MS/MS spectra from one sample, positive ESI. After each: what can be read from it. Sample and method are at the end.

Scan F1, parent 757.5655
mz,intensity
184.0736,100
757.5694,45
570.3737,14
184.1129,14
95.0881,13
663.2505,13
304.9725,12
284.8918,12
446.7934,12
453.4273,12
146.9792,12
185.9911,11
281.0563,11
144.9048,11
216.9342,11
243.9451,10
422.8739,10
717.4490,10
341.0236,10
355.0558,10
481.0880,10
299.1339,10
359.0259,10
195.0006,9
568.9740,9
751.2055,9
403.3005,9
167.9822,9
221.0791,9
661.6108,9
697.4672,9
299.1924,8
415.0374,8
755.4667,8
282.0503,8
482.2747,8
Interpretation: A weak lead: SM 40:7;O2, C45H79N2O6P, [M+H-H2O]+. Elutes at 741 s.

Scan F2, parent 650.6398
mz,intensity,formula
264.2685,100,C18H34N+
282.2784,26,C18H36NO+
583.4565,22,
647.4363,21,
265.2750,18,
632.6435,16,
630.6166,14,
648.4344,13,
251.0883,12,
327.2352,12,
283.3207,11,
292.2943,11,
283.2856,11,
185.1167,11,C10H17O3+
436.3180,11,
631.6312,11,
121.1025,10,C9H13+
264.3143,10,
250.2511,10,C17H32N+
470.0001,10,
258.1520,10,
375.0664,10,
383.3386,10,
584.4673,10,
647.7492,10,
513.2454,9,
613.0007,9,
252.2677,9,C17H34N+
284.9022,9,
614.6013,9,
416.9841,9,
535.3931,9,
611.5051,9,
84.9106,9,
585.4606,9,
609.4181,9,
Interpretation: A weak lead: Cer 42:1;O2, C42H83NO3, [M+H]+. A better scan would help confirm this. Elutes at 730 s.

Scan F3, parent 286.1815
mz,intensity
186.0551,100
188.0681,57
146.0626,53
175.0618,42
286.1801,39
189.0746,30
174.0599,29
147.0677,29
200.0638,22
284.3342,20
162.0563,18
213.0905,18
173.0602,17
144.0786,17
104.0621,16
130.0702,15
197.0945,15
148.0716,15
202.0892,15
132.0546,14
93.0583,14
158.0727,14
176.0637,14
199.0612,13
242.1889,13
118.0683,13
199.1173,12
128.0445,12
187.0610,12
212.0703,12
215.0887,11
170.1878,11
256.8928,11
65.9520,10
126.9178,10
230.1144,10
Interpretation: Tentative composition C18H24NO2+. Some main peaks are unassigned, so the spectrum may be mixed. Elutes at 726 s.

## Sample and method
Species named by the depositors: Homo sapiens
Mass spectrometer: maXis
Preparation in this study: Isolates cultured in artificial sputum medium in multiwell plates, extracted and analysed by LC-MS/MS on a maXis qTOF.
Medium: artificial sputum medium
Material: culture
Study: CF Strains ASM Media
Keywords: Cystic Fibrosis, isolates, pathogen
